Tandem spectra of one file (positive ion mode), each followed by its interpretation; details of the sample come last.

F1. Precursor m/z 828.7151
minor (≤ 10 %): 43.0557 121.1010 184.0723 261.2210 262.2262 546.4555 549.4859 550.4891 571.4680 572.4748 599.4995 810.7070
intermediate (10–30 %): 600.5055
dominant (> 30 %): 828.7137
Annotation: Fragments with one fitting formula: 121.1010 C9H13+.

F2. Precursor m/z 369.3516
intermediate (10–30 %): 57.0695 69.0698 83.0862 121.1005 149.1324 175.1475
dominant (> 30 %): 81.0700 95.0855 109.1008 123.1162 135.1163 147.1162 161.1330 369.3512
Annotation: [M+H-2H2O]+ of C27H48O2; a weak lead is 5-beta-cholestan-3-beta,6-beta-diol, CC(C)CCCC(C)C1CCC2C3CC(O)C4CC(O)CCC4(C)C3CCC12C or something close to it. Class: Steroids and steroid derivatives.
Chance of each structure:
Cholesterol, CC(C)CCCC(C)C1CCC2C3CC=C4CC(O)CCC4(C)C3CCC12C as [M+H-H2O]+ (0.30)
5-beta-cholestan-3-beta,6-beta-diol, CC(C)CCCC(C)C1CCC2C3CC(O)C4CC(O)CCC4(C)C3CCC12C as [M+H-2H2O]+ (0.05)
not listed (0.65)
Peak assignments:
369.3512 = precursor
175.1475 = C13H19+
161.1330 = C12H17+
149.1324 = C11H17+
147.1162 = C11H15+
135.1163 = C10H15+
123.1162 = C9H15+
121.1005 = C9H13+
109.1008 = C8H13+
95.0855 = C7H11+
83.0862 = C6H11+
81.0700 = C6H9+
69.0698 = C5H9+
57.0695 = C4H9+

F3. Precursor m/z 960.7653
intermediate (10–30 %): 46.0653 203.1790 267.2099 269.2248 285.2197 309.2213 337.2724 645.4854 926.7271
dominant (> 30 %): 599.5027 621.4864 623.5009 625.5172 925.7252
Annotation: Precursor loses H2O + NH3 to 925.7252. Fragments with one fitting formula: 46.0653 C2H8N+.

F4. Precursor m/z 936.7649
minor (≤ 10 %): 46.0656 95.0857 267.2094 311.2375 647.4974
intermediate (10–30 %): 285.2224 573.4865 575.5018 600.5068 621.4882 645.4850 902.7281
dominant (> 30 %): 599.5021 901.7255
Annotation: Precursor loses H2O + NH3 to 901.7255. Fragments with one fitting formula: 95.0857 C7H11+, 46.0656 C2H8N+.

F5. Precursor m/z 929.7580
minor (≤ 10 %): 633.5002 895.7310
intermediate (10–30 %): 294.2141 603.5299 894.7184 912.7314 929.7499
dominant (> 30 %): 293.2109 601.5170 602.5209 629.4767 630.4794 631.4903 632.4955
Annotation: Precursor loses NH3 to 912.7314, H2O + NH3 to 894.7184.

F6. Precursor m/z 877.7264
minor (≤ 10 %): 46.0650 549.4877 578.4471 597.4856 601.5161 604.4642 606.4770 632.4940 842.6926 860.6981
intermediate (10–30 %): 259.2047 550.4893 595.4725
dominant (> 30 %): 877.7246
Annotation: Tentative composition C57H97O6+.

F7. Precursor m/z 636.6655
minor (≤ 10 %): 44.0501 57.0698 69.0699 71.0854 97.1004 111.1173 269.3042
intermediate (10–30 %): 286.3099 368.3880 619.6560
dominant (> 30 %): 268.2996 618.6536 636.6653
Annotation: [M+H]+ of C42H85NO2; a weak lead is N-[(2S,3R)-3-hydroxyoctadecan-2-yl]tetracosanamide, CCCCCCCCCCCCCCCCCCCCCCCC(=O)NC(C)C(O)CCCCCCCCCCCCCCC or something close to it.
Chance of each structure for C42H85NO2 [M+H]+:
N-[(2S,3R)-3-hydroxyoctadecan-2-yl]tetracosanamide, CCCCCCCCCCCCCCCCCCCCCCCC(=O)NC(C)C(O)CCCCCCCCCCCCCCC (0.57)
N-(1-hydroxyoctadecan-2-yl)tetracosanamide, CCCCCCCCCCCCCCCCCCCCCCCC(=O)NC(CO)CCCCCCCCCCCCCCCC (0.08)
not listed (0.35)
Peak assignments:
636.6653 = precursor
618.6536 = C42H84NO+ (H2O lost)
368.3880 = C24H50NO+
286.3099 = C18H40NO+
268.2996 = C18H38N+
69.0699 = C5H9+

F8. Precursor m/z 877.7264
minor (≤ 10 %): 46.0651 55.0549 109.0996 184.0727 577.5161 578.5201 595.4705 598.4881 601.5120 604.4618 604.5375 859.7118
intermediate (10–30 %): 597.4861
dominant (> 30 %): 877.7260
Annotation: Fragments with one fitting formula: 46.0651 C2H8N+.

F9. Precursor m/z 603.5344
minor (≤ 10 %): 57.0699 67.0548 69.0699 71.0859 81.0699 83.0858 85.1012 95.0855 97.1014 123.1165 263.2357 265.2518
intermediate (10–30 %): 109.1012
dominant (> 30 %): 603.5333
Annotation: Tentative composition C39H71O4+.
Peak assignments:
603.5333 = precursor
265.2518 = C18H33O+
263.2357 = C18H31O+
123.1165 = C9H15+
109.1012 = C8H13+
97.1014 = C7H13+
95.0855 = C7H11+
85.1012 = C6H13+
83.0858 = C6H11+
81.0699 = C6H9+
71.0859 = C5H11+
69.0699 = C5H9+
67.0548 = C5H7+
57.0699 = C4H9+

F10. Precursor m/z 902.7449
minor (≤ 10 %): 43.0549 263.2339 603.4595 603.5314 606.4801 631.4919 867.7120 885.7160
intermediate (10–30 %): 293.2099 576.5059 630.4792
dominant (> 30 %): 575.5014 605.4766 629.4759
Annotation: Tentative composition C55H100NO8+.
Peak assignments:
629.4759 = C39H65O6+
605.4766 = C37H65O6+
603.4595 = C37H63O6+
575.5014 = C37H67O4+
293.2099 = C18H29O3+

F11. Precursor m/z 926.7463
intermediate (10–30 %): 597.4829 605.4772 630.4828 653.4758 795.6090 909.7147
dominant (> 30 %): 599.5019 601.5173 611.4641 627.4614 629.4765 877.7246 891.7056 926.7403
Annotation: Tentative composition C57H100NO8+.
Peak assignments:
926.7403 = precursor
909.7147 = C57H97O8+ (NH3 lost)
891.7056 = C57H95O7+ (H2O + NH3 lost)
653.4758 = C41H65O6+
629.4765 = C39H65O6+
627.4614 = C39H63O6+
611.4641 = C39H63O5+
605.4772 = C37H65O6+
601.5173 = C39H69O4+
599.5019 = C39H67O4+

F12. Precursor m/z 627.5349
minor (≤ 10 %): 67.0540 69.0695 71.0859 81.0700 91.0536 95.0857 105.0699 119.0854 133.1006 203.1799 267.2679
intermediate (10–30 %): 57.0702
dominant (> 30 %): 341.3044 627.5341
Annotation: Tentative composition C41H71O4+.
Peak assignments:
627.5341 = precursor
341.3044 = C21H41O3+
267.2679 = C18H35O+
203.1799 = C15H23+
133.1006 = C10H13+
119.0854 = C9H11+
105.0699 = C8H9+
95.0857 = C7H11+
91.0536 = C7H7+
81.0700 = C6H9+
71.0859 = C5H11+
69.0695 = C5H9+
67.0540 = C5H7+
57.0702 = C4H9+

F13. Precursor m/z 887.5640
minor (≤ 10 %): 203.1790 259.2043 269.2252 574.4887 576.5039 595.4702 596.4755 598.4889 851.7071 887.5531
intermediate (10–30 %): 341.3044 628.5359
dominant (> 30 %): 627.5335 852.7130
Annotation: Ion C47H84O13P+, likely [M+H]+ of C47H83O13P; structure open. Class: Glycerophospholipids.
Peak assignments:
887.5531 = precursor
627.5335 = C41H71O4+
341.3044 = C21H41O3+
269.2252 = C20H29+
259.2043 = C18H27O+

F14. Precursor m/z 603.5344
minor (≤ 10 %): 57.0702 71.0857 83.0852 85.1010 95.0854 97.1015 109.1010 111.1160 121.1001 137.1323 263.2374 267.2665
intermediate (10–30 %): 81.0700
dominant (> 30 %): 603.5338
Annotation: Ion C39H71O4+, likely [M+H-H2O]+ of C39H72O5; structure open. Class: Glycerolipids.
Peak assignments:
603.5338 = precursor
263.2374 = C18H31O+
137.1323 = C10H17+
121.1001 = C9H13+
111.1160 = C8H15+
109.1010 = C8H13+
97.1015 = C7H13+
95.0854 = C7H11+
85.1010 = C6H13+
83.0852 = C6H11+
81.0700 = C6H9+
71.0857 = C5H11+
57.0702 = C4H9+

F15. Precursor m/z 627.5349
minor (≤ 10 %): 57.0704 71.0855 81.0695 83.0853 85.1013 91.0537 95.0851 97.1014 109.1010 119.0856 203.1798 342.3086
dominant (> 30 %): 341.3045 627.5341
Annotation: Tentative composition C41H71O4+.
Peak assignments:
627.5341 = precursor
341.3045 = C21H41O3+
203.1798 = C15H23+
119.0856 = C9H11+
109.1010 = C8H13+
97.1014 = C7H13+
95.0851 = C7H11+
91.0537 = C7H7+
85.1013 = C6H13+
83.0853 = C6H11+
81.0695 = C6H9+
71.0855 = C5H11+
57.0704 = C4H9+

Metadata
Organism: Homo sapiens
Mass spectrometer: 6545 Q-TOF LC/MS
Sample: dose: 20 uL injection
Study: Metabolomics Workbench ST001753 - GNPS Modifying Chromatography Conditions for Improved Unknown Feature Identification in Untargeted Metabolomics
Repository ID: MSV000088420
